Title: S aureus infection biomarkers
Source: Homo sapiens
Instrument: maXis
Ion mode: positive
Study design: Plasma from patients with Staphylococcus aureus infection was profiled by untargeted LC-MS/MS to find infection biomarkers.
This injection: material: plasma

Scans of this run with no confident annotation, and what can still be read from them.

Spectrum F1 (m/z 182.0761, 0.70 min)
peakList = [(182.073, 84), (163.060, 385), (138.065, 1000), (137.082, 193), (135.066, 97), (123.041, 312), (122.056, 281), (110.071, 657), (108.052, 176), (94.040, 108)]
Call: Likely Theobromine, Cn1cnc2c1c(=O)[nH]c(=O)n2C (C7H8N4O2, [M+H]+). The selected precursor is its M+1 isotope peak.

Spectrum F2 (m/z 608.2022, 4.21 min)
peakList = [(466.133, 133), (376.098, 207), (334.091, 151), (333.090, 427), (259.068, 122), (201.061, 204), (160.042, 946, "C6H10NO2S+"), (144.084, 105), (143.081, 1000, "C6H11N2O2+"), (132.044, 182, "C8H6NO+")]
Call: Best ion formula, uncertain: C26H34N5O10S+.

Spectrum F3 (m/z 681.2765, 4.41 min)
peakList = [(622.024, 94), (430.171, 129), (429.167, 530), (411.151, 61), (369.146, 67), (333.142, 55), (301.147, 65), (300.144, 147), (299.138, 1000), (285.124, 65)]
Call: Unassigned.

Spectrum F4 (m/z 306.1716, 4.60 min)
peakList = [(201.008, 28), (180.100, 140), (177.018, 204), (170.980, 28), (164.069, 97, "C9H10NO2+ (loss of C5H18O2S)"), (136.073, 52), (130.033, 49, "C5H8NOS+ (loss of C9H20O3)"), (106.992, 46), (106.003, 32), (105.000, 1000, "C3H5O2S+")]
Call: Best ion formula, uncertain: C14H28NO4S+. Class: Carboxylic acids and derivatives.

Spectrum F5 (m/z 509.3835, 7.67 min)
peakList = [(509.383, 1000, "C30H53O6+ (precursor)"), (507.357, 47), (340.257, 123), (339.254, 405, "C20H35O4+ (loss of C10H18O2)"), (331.220, 36), (227.116, 37), (193.123, 53, "C12H17O2+"), (184.072, 67), (107.084, 37, "C8H11+"), (104.106, 42)]
Call: Best ion formula, uncertain: C30H53O6+.

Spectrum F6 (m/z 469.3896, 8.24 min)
peakList = [(415.359, 1000, "C28H47O2+ (loss of 3 H2O)"), (291.232, 412), (163.148, 333, "C12H19+"), (161.131, 258, "C12H17+"), (149.132, 285, "C11H17+"), (147.115, 360, "C11H15+"), (137.097, 250, "C9H13O+"), (133.101, 240, "C10H13+"), (125.096, 271, "C8H13O+"), (109.101, 342, "C8H13+")]
Call: Best ion formula, uncertain: C28H53O5+. A better scan would help confirm this.

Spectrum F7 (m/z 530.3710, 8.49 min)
peakList = [(281.140, 295), (263.127, 600, "C15H19O4+"), (253.070, 491, "C12H13O6+"), (235.059, 559, "C12H11O5+"), (225.075, 528, "C11H13O5+"), (207.066, 752, "C11H11O4+"), (181.050, 1000, "C9H9O4+"), (179.070, 654, "C10H11O3+"), (163.074, 321, "C10H11O2+"), (161.060, 337, "C10H9O2+")]
Call: Best ion formula, uncertain: C28H52NO8+.

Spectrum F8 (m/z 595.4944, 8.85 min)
peakList = [(559.473, 629, "C36H63O4+ (loss of 2 H2O)"), (435.348, 616, "C27H47O4+ (loss of C9H20O2)"), (405.374, 458, "C27H49O2+ (loss of C9H18O4)"), (391.356, 1000, "C26H47O2+"), (279.234, 596), (149.132, 459, "C11H17+"), (139.113, 920, "C9H15O+"), (135.116, 452, "C10H15+"), (121.101, 903, "C9H13+"), (109.102, 493, "C8H13+")]
Call: Best ion formula, uncertain: C36H67O6+.
Structure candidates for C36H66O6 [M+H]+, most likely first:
13,24-dioxohexatriacontanedioic acid, O=C(O)CCCCCCCCCCCC(=O)CCCCCCCCCCC(=O)CCCCCCCCCCCC(=O)O 0.04
CCCCCCC(O)CC=CCCCCCCC(C(=O)O)C(=CCCCCCCCCO)CCCCCCCC(=O)O 0.03
something else 0.93

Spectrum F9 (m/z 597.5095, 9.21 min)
peakList = [(562.483, 656), (561.481, 592, "C36H65O4+ (loss of 2 H2O)"), (189.109, 663, "C9H17O4+"), (153.091, 506, "C9H13O2+"), (139.112, 1000, "C9H15O+"), (135.115, 592, "C10H15+"), (133.101, 565, "C10H13+"), (125.093, 606), (121.099, 542, "C9H13+"), (109.101, 676, "C8H13+")]
Call: Likely formula C36H68O6 ([M+H]+, ion C36H69O6+). A better scan would help confirm this.

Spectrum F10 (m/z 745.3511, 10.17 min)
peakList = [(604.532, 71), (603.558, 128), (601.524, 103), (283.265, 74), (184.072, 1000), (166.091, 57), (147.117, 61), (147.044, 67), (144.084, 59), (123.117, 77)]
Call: By mass alone: 123.117 C9H15+.

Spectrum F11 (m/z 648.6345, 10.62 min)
peakList = [(283.279, 66), (282.279, 232, "C18H36NO+"), (282.249, 43), (265.275, 106), (264.269, 1000, "C18H34N+"), (252.270, 86, "C17H34N+"), (83.084, 40, "C6H11+")]
Call: A weak lead: Cer 42:2;O2, C42H81NO3, [M+H]+.
